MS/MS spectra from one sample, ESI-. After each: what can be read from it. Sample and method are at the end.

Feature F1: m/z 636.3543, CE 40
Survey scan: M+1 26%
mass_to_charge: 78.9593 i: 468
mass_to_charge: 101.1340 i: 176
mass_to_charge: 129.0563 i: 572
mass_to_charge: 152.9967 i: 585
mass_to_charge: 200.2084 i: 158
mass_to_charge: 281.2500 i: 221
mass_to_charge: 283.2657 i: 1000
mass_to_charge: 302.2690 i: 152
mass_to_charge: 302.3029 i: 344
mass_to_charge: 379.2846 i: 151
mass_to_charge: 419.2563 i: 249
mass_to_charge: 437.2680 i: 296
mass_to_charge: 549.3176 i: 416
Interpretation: Tentatively the lipid PS 24:1;O (C30H56NO11P, [M-H]-). Confidence 0.81. RT 15.1 min.
Assigned peaks: 437.2680 = C21H42O7P- loss of C9H13NO4; 283.2657 = C18H35O2-; 281.2500 = C18H33O2-; 152.9967 = C3H6O5P-; 129.0563 = C6H9O3-; 101.1340 = C7H17-; 78.9593 = O3P-

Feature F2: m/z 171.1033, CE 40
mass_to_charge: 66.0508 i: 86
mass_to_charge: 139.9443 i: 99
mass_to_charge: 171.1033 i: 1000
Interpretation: Tentative composition C9H15O3-. This scan alone may not settle the call. The spectrum may be mixed. RT 15.2 min.

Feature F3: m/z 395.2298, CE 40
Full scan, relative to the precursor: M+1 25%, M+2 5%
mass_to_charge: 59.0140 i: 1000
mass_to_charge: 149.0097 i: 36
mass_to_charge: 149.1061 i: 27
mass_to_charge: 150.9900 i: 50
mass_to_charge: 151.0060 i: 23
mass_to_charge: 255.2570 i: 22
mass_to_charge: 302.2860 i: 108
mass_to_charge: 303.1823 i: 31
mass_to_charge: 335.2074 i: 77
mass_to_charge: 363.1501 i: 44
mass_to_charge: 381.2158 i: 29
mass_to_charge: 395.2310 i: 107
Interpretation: Formula candidates: C18H35O9- (score 0.82, explains 54%). Under C18H35O9-: peaks explained: 335.2074 C16H31O7-, 59.0140 C2H3O2-. RT 15.2 min.

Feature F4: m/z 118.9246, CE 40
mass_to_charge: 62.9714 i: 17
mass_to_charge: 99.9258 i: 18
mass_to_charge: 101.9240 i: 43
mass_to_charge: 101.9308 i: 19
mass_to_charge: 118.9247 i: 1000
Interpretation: Likely inorganic or metal-containing ion. Confidence 0.65. RT 15.1 min.

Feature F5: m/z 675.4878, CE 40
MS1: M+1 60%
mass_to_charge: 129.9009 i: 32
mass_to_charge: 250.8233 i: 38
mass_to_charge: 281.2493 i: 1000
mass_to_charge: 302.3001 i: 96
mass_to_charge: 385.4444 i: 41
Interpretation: Tentative composition C40H67O8-. This scan alone may not settle the call. Confidence 0.86. RT 15.1 min.
Assigned peaks: 281.2493 = C18H33O2-

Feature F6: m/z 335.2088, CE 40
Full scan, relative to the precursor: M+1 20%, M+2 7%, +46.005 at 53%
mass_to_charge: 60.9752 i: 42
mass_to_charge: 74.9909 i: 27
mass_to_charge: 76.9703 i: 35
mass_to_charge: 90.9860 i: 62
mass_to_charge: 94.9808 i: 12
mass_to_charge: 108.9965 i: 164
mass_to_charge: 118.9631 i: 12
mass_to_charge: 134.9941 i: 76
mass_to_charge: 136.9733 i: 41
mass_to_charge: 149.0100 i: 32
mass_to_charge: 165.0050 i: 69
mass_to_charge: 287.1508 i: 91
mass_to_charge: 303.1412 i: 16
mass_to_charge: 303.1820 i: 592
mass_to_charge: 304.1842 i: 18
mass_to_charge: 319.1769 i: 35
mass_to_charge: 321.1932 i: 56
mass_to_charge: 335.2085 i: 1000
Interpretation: Tentative composition C16H31O7-. This ion alone may not settle the call. Confidence 0.68. RT 15.2 min.
Assigned peaks: 335.2085 = C16H31O7- (precursor); 321.1932 = C15H29O7- loss of CH2; 319.1769 = C15H27O7- loss of CH4; 303.1820 = C15H27O6- loss of CH4O; 287.1508 = C14H23O6- loss of C2H8O; 165.0050 = C4H5O7- loss of C12H26; 149.0100 = C4H5O6- loss of C12H26O; 136.9733 = C2HO7- loss of C14H30; 134.9941 = C3H3O6-

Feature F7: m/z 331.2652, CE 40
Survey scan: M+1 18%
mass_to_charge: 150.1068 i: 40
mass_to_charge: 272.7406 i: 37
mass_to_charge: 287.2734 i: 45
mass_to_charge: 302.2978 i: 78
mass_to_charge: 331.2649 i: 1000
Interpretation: Tentative composition C22H35O2-. May be an in-source fragment. RT 15.2 min.

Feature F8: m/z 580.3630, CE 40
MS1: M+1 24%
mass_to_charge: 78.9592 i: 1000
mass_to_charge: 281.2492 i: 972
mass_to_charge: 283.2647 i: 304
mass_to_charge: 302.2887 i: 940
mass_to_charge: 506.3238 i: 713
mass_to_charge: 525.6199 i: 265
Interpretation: Probably LPC 18:1, C26H52NO7P, as [M+CH3COO]-. Confidence 0.87. RT 15.2 min.
Assigned peaks: 283.2647 = C18H35O2-; 281.2492 = C18H33O2-; 78.9592 = O3P-

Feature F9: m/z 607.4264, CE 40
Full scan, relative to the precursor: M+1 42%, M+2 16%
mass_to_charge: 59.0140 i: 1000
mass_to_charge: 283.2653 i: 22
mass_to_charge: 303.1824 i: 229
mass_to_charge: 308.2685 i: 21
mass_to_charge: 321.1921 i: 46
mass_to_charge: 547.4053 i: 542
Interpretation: Mass differences fit C2H4O2 to 547.4053. RT 15.1 min.

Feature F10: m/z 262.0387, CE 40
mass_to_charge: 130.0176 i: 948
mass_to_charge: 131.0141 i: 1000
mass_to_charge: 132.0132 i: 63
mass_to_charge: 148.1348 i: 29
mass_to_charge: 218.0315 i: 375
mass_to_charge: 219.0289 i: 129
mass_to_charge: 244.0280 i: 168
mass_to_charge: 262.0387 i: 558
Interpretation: Likely metal adduct ion. Confidence 0.60. RT 15.2 min.

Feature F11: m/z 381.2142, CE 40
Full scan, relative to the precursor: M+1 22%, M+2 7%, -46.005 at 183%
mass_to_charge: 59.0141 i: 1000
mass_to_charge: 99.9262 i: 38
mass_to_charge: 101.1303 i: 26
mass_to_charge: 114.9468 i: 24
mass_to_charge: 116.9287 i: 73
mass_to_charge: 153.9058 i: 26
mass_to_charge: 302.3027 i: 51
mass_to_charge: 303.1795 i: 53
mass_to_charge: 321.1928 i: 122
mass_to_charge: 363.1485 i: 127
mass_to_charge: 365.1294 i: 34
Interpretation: Tentative composition C17H33O9-. This scan alone may not settle the call. Confidence 0.76. RT 15.1 min.
Assigned peaks: 321.1928 = C15H29O7- loss of C2H4O2; 59.0141 = C2H3O2-

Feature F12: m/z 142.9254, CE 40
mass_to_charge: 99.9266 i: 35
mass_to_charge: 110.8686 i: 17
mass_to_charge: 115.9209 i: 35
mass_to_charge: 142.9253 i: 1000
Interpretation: Tentative composition C3BrN2-. This scan alone may not settle the call. RT 15.1 min.

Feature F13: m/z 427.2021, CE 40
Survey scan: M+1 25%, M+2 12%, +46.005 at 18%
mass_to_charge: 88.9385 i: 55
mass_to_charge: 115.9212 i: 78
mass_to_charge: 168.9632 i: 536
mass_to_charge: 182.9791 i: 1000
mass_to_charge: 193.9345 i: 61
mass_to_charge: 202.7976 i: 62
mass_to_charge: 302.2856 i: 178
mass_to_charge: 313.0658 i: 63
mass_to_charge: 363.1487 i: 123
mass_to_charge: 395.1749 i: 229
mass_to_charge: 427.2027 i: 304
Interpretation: Formula candidates: C18H35O9S- (score 0.14, explains 60%). Mass differences fit CH4O to 395.1749. RT 15.3 min.

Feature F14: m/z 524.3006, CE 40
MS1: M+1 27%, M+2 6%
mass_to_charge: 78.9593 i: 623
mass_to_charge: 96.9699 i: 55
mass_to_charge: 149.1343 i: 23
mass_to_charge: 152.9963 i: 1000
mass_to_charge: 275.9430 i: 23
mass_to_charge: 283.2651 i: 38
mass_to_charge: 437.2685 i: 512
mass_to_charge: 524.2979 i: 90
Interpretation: Probably LPS 18:0, C24H48NO9P, as [M-H]-. Confidence 0.86. RT 15.2 min.
Assigned peaks: 524.2979 = C24H47NO9P- (precursor); 437.2685 = C21H42O7P- loss of C3H5NO2; 152.9963 = C3H6O5P-; 96.9699 = H2O4P-; 78.9593 = O3P-

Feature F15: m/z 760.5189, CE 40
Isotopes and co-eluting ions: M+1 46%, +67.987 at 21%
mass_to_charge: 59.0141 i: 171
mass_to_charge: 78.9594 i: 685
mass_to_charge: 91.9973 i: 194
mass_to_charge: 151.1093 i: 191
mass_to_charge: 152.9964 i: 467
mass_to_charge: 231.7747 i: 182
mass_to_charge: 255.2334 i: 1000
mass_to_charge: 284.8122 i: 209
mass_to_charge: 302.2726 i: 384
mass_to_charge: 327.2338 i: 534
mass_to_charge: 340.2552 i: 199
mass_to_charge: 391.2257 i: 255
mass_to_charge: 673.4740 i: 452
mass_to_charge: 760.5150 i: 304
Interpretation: Unassigned. RT 15.3 min.

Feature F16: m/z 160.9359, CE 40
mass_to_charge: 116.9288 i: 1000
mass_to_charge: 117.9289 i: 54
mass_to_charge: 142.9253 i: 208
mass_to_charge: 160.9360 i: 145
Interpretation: Likely inorganic or metal-containing ion. Confidence 0.80. RT 15.1 min.

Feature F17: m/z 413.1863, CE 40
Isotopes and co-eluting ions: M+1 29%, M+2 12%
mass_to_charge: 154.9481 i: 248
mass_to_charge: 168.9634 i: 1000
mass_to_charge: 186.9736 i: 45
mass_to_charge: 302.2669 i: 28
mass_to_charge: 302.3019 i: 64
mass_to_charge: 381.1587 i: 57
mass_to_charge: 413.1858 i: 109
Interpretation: Formula candidates: C17H33O9S- (score 0.09, explains 42%). RT 15.1 min.

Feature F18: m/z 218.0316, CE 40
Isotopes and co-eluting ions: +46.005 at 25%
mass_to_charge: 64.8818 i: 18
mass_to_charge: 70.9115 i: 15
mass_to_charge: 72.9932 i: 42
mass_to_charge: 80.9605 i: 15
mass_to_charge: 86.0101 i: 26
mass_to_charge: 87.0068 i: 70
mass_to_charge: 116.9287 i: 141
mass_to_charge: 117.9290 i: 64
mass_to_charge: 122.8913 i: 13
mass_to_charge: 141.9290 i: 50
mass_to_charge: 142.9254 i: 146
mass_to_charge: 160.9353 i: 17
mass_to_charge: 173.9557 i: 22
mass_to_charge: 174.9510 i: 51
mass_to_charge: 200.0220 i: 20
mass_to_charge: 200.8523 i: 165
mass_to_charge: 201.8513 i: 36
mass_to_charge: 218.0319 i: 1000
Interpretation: Likely inorganic or metal-containing ion. Confidence 0.80. RT 15.2 min.

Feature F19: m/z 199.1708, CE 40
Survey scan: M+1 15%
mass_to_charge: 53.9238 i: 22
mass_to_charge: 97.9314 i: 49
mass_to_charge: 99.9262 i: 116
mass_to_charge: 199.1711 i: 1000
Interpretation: The ion is C12H23O2-. RT 15.1 min.

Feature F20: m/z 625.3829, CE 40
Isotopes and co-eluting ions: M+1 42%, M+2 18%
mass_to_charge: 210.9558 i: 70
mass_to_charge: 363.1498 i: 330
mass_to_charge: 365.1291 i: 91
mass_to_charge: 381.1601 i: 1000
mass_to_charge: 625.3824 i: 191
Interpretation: Formula candidates: C31H61O8S2- (score 0.84, explains 85%). Top candidate: [M-H]- of C31H62O8S2. Under C31H61O8S2-: peaks explained: 381.1601 C16H29O8S-, 365.1291 C15H25O8S-, 363.1498 C16H27O7S-, 210.9558 C4H3O8S-. RT 15.1 min.

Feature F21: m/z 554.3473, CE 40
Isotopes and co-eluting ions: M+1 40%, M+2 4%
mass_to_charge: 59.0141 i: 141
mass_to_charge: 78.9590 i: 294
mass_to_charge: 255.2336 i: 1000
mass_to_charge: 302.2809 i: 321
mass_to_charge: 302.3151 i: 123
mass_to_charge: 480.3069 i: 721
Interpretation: Probably LPC 16:0, C24H50NO7P, as [M+CH3COO]-. Confidence 0.73. RT 15.2 min.
Assigned peaks: 255.2336 = C16H31O2-; 78.9590 = O3P-; 59.0141 = C2H3O2-

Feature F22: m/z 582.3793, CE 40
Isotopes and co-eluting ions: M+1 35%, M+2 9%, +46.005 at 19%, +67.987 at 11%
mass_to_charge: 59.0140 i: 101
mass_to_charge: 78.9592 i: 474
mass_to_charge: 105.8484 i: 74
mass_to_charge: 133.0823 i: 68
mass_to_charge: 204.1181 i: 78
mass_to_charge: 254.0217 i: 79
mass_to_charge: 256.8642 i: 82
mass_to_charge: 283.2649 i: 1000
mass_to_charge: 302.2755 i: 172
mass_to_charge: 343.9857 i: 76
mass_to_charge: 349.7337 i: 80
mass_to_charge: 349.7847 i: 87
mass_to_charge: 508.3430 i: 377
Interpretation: Tentatively the lipid LPC 18:0 (C26H54NO7P, [M+CH3COO]-). Confidence 0.63. RT 15.2 min.
Assigned peaks: 508.3430 = C25H51NO7P- loss of C3H6O2; 283.2649 = C18H35O2-; 78.9592 = O3P-; 59.0140 = C2H3O2-

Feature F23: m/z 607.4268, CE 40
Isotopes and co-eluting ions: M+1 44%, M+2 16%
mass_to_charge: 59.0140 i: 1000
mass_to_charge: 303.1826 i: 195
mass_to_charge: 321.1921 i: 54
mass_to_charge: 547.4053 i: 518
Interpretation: Formula candidates: C32H65O6P2- (score 0.62, explains 96%); C32H63O8S- (score 0.13, explains 96%). Top candidate: [M-H]- of C32H66O6P2. Under C32H65O6P2-: fragment formulas: 547.4053 C30H61O4P2-, 59.0140 C2H3O2-. Mass differences fit C2H4O2 to 547.4053. RT 15.3 min.

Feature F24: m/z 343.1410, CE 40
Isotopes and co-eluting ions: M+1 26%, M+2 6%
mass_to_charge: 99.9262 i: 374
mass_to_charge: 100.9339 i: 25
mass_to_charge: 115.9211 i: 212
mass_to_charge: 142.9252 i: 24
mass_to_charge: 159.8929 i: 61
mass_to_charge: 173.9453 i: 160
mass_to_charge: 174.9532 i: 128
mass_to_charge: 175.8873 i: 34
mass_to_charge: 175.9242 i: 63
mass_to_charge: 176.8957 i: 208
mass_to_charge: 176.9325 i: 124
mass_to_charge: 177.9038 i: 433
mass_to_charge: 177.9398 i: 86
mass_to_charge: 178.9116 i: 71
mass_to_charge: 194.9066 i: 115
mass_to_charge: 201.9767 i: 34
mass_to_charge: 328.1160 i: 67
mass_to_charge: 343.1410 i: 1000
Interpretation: Likely metal adduct ion. Confidence 0.76. RT 15.3 min.

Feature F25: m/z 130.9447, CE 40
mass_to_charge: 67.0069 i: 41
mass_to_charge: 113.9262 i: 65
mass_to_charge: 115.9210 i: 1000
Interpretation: Likely inorganic or metal-containing ion. This scan alone may not settle the call. Confidence 0.78. RT 15.2 min.

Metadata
Organism or sample type: Mus musculus
Mass spectrometer: Thermo Q Exactive HF hybrid Orbitrap
Genotype: FMR1 knockout
Material: anterior cingulate cortex
Sample: chromatography: Reversed phase; Thermo Hypersil GOLD aQ (100 x 2.1mm,1.9um); sample source: Anterior Cingulate Cortex; treatment: KO
Study: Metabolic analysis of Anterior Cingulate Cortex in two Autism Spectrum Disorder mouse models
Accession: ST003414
